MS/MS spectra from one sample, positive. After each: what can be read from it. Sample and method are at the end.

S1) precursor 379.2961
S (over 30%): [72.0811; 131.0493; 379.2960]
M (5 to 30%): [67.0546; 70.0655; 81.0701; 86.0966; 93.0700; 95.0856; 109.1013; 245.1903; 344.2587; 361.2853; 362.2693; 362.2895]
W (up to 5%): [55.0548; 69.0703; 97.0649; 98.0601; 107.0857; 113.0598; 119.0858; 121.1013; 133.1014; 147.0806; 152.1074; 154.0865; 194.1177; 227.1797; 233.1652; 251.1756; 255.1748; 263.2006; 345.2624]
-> Ion C22H39N2O3+, likely [M+H]+ of C22H38N2O3; structure open. Elutes at 224 s.
Annotated peaks: 379.2960 = precursor; 362.2693 = C22H36NO3+ (loss of NH3); 361.2853 = C22H37N2O2+ (loss of H2O); 344.2587 = C22H34NO2+ (loss of H2O + NH3); 263.2006 = C17H27O2+ (loss of C5H12N2O); 251.1756 = C14H23N2O2+ (loss of C8H16O); 245.1903 = C17H25O+ (loss of C5H14N2O2); 233.1652 = C14H21N2O+ (loss of C8H18O2); 194.1177 = C11H16NO2+ (loss of C11H23NO); 154.0865 = C8H12NO2+; 152.1074 = C9H14NO+; 147.0806 = C10H11O+; 133.1014 = C10H13+; 131.0493 = C9H7O+; 119.0858 = C9H11+; 113.0598 = C6H9O2+; 109.1013 = C8H13+; 107.0857 = C8H11+; 98.0601 = C5H8NO+; 97.0649 = C6H9O+; 95.0856 = C7H11+; 93.0700 = C7H9+; 86.0966 = C5H12N+; 81.0701 = C6H9+; 72.0811 = C4H10N+; 70.0655 = C4H8N+; 69.0703 = C5H9+; 67.0546 = C5H7+; 55.0548 = C4H7+

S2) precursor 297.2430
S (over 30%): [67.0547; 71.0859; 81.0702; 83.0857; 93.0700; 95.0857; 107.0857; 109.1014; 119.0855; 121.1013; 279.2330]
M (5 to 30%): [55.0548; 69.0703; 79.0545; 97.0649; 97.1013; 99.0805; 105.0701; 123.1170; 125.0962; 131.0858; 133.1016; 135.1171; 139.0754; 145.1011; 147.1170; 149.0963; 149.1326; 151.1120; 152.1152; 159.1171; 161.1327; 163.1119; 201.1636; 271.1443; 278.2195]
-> A weak lead: FA 18:1;O2, C18H34O4, [M+H-H2O]+. Elutes at 221 s.
Annotated peaks: 279.2330 = C18H31O2+ (loss of H2O); 201.1636 = C15H21+ (loss of C3H12O3); 163.1119 = C11H15O+ (loss of C7H18O2); 161.1327 = C12H17+ (loss of C6H16O3); 159.1171 = C12H15+ (loss of C6H18O3); 151.1120 = C10H15O+ (loss of C8H18O2); 149.1326 = C11H17+ (loss of C7H16O3); 149.0963 = C10H13O+ (loss of C8H20O2); 147.1170 = C11H15+ (loss of C7H18O3); 145.1011 = C11H13+ (loss of C7H20O3); 139.0754 = C8H11O2+ (loss of C10H22O); 135.1171 = C10H15+ (loss of C8H18O3); 133.1016 = C10H13+ (loss of C8H20O3); 131.0858 = C10H11+ (loss of C8H22O3); 125.0962 = C8H13O+ (loss of C10H20O2); 123.1170 = C9H15+ (loss of C9H18O3); 119.0855 = C9H11+ (loss of C9H22O3); 109.1014 = C8H13+ (loss of C10H20O3); 107.0857 = C8H11+ (loss of C10H22O3); 105.0701 = C8H9+ (loss of C10H24O3); 99.0805 = C6H11O+ (loss of C12H22O2); 97.1013 = C7H13+; 97.0649 = C6H9O+; 95.0857 = C7H11+; 93.0700 = C7H9+; 83.0857 = C6H11+; 81.0702 = C6H9+; 79.0545 = C6H7+; 71.0859 = C5H11+; 69.0703 = C5H9+; 67.0547 = C5H7+; 55.0548 = C4H7+

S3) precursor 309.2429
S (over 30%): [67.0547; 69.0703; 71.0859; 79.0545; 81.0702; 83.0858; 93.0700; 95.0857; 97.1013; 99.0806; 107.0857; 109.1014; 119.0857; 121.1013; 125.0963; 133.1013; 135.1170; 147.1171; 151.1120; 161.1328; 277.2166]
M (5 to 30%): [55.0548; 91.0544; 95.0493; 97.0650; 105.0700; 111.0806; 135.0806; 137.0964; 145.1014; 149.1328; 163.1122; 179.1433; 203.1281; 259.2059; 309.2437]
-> A weak lead: FA 18:3;O methyl ester, C19H32O3, [M+H]+. Elutes at 234 s.
Annotated peaks: 309.2437 = precursor; 277.2166 = C18H29O2+ (loss of CH4O); 259.2059 = C18H27O+ (loss of CH6O2); 179.1433 = C12H19O+ (loss of C7H14O2); 163.1122 = C11H15O+ (loss of C8H18O2); 161.1328 = C12H17+ (loss of C7H16O3); 151.1120 = C10H15O+ (loss of C9H18O2); 149.1328 = C11H17+ (loss of C8H16O3); 147.1171 = C11H15+ (loss of C8H18O3); 145.1014 = C11H13+ (loss of C8H20O3); 137.0964 = C9H13O+ (loss of C10H20O2); 135.1170 = C10H15+ (loss of C9H18O3); 135.0806 = C9H11O+ (loss of C10H22O2); 133.1013 = C10H13+ (loss of C9H20O3); 125.0963 = C8H13O+ (loss of C11H20O2); 119.0857 = C9H11+ (loss of C10H22O3); 111.0806 = C7H11O+ (loss of C12H22O2); 109.1014 = C8H13+; 107.0857 = C8H11+; 105.0700 = C8H9+; 99.0806 = C6H11O+; 97.1013 = C7H13+; 97.0650 = C6H9O+; 95.0857 = C7H11+; 95.0493 = C6H7O+; 93.0700 = C7H9+; 91.0544 = C7H7+; 83.0858 = C6H11+; 81.0702 = C6H9+; 79.0545 = C6H7+; 71.0859 = C5H11+; 69.0703 = C5H9+; 67.0547 = C5H7+; 55.0548 = C4H7+

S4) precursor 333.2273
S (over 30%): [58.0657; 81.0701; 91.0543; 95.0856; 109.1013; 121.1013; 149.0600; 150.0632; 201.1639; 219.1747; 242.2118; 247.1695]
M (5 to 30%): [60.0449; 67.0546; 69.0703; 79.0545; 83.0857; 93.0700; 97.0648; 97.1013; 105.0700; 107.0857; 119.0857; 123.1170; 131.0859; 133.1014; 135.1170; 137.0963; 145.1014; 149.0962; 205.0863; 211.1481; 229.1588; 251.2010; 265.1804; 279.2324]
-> Small ions: 133.1014 C10H13+, 131.0859 C10H11+, 123.1170 C9H15+, 119.0857 C9H11+, 109.1013 C8H13+, 107.0857 C8H11+, 105.0700 C8H9+, 97.1013 C7H13+, 97.0648 C6H9O+, 95.0856 C7H11+, 93.0700 C7H9+, 91.0543 C7H7+, 83.0857 C6H11+, 81.0701 C6H9+, 79.0545 C6H7+, 69.0703 C5H9+, 67.0546 C5H7+, 60.0449 C2H6NO+, 58.0657 C3H8N+. Often a marker: 91.0543 (benzyl or tropylium); isomers are possible. Elutes at 223 s.

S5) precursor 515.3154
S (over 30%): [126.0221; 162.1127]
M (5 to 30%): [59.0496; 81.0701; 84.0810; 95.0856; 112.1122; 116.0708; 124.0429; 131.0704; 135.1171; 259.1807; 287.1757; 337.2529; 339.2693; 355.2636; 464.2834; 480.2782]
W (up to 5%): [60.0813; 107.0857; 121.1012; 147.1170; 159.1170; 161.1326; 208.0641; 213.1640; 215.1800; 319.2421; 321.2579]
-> Best ion formula, uncertain: C26H47N2O6S+. Likely class: Steroids and steroid derivatives. Elutes at 230 s.
Annotated peaks: 480.2782 = C26H42NO5S+ (loss of H2O + NH3); 355.2636 = C24H35O2+ (loss of C2H12N2O4S); 339.2693 = C24H35O+ (loss of C2H12N2O5S); 259.1807 = C16H23N2O+; 215.1800 = C16H23+; 213.1640 = C16H21+; 208.0641 = C7H14NO4S+; 162.1127 = C7H16NO3+; 161.1326 = C12H17+; 159.1170 = C12H15+; 147.1170 = C11H15+; 135.1171 = C10H15+; 131.0704 = C6H11O3+; 126.0221 = C2H8NO3S+; 124.0429 = C3H10NO2S+; 116.0708 = C5H10NO2+; 112.1122 = C7H14N+; 107.0857 = C8H11+; 95.0856 = C7H11+; 84.0810 = C5H10N+; 81.0701 = C6H9+; 60.0813 = C3H10N+; 59.0496 = C3H7O+

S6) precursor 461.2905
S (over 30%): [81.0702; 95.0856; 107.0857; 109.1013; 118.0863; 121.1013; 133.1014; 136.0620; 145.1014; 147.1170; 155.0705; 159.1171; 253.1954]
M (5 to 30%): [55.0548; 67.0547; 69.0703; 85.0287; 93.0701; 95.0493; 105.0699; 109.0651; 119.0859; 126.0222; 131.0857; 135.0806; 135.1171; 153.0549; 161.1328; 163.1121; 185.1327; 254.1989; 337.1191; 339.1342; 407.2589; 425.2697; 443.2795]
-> Mass differences fit H2O to 443.2795, 2 H2O to 425.2697, 3 H2O to 407.2589. Small ions: 163.1121 C11H15O+, 161.1328 C12H17+, 159.1171 C12H15+, 155.0705 C8H11O3+, 153.0549 C8H9O3+, 147.1170 C11H15+, 145.1014 C11H13+, 136.0620 C5H6N5+, 135.1171 C10H15+, 135.0806 C9H11O+, 133.1014 C10H13+, 131.0857 C10H11+, 119.0859 C9H11+, 118.0863 C5H12NO2+, 109.1013 C8H13+, 109.0651 C7H9O+, 107.0857 C8H11+, 105.0699 C8H9+, 95.0856 C7H11+, 95.0493 C6H7O+, 93.0701 C7H9+, 85.0287 C4H5O2+, 81.0702 C6H9+, 69.0703 C5H9+, 67.0547 C5H7+, 55.0548 C4H7+. Often a marker: 136.0620 (protonated adenine); isomers are possible. Elutes at 222 s.

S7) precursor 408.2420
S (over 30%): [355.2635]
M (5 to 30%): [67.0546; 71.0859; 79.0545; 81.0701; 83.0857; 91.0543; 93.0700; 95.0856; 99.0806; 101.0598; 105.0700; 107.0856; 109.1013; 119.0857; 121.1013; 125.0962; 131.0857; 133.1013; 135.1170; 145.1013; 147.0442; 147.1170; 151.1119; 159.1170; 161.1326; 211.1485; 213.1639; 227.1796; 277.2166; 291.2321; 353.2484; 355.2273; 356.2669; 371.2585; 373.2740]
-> Small ions: 161.1326 C12H17+, 159.1170 C12H15+, 151.1119 C10H15O+, 147.1170 C11H15+, 145.1013 C11H13+, 135.1170 C10H15+, 133.1013 C10H13+, 131.0857 C10H11+, 125.0962 C8H13O+, 119.0857 C9H11+, 109.1013 C8H13+, 107.0856 C8H11+, 105.0700 C8H9+, 101.0598 C5H9O2+, 99.0806 C6H11O+, 95.0856 C7H11+, 93.0700 C7H9+, 91.0543 C7H7+, 83.0857 C6H11+, 81.0701 C6H9+, 79.0545 C6H7+, 71.0859 C5H11+, 67.0546 C5H7+. Elutes at 221 s.

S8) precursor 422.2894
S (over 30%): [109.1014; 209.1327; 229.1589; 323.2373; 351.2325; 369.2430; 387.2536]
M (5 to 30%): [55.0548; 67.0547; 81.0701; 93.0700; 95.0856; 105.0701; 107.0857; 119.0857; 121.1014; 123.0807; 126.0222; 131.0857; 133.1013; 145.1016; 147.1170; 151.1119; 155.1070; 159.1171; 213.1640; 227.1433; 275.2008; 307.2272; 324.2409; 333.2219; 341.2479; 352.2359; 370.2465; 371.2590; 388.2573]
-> [M+NH4]+ of C24H36O5; a weak lead is 3a-7,12-diketo-cholanic-acid, CC(CCC(=O)O)C1CCC2C3C(=O)CC4CC(O)CCC4(C)C3CC(=O)C12C or something close to it. Likely class: Steroids and steroid derivatives. Elutes at 223 s.
Annotated peaks: 387.2536 = C24H35O4+ (loss of H2O + NH3); 369.2430 = C24H33O3+ (loss of 2 H2O + NH3); 351.2325 = C24H31O2+ (loss of H9NO3); 341.2479 = C23H33O2+ (loss of CH7NO3); 333.2219 = C24H29O+ (loss of H11NO4); 323.2373 = C23H31O+ (loss of CH9NO4); 307.2272 = C19H31O3+ (loss of C5H9NO2); 275.2008 = C18H27O2+ (loss of C6H13NO3); 229.1589 = C16H21O+ (loss of C8H19NO4); 227.1433 = C16H19O+ (loss of C8H21NO4); 213.1640 = C16H21+; 209.1327 = C16H17+; 159.1171 = C12H15+; 155.1070 = C9H15O2+; 151.1119 = C10H15O+; 147.1170 = C11H15+; 145.1016 = C11H13+; 133.1013 = C10H13+; 131.0857 = C10H11+; 123.0807 = C8H11O+; 119.0857 = C9H11+; 109.1014 = C8H13+; 107.0857 = C8H11+; 105.0701 = C8H9+; 95.0856 = C7H11+; 93.0700 = C7H9+; 81.0701 = C6H9+; 67.0547 = C5H7+; 55.0548 = C4H7+
Ranked candidates for C24H36O5 [M+NH4]+: 3a-7,12-diketo-cholanic-acid, CC(CCC(=O)O)C1CCC2C3C(=O)CC4CC(O)CCC4(C)C3CC(=O)C12C, p=33%; 3alpha-Hydroxy-1,7-dioxo-5beta-cholan-24-oic Acid, CC(CCC(=O)O)C1CCC2C3C(=O)CC4CC(O)CC(=O)C4(C)C3CCC12C, p=5%; CC(CCC(=O)O)C1CCC2C3CC(=O)C4CC(=O)CCC4(C)C3CC(O)C12C, p=3%; not listed, p=59%

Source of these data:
Organism or sample type: Mus musculus
Instrument: Q Exactive
Sample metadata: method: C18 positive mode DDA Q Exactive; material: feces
Title: Maternal Infant Mouse Antibiotics
Repository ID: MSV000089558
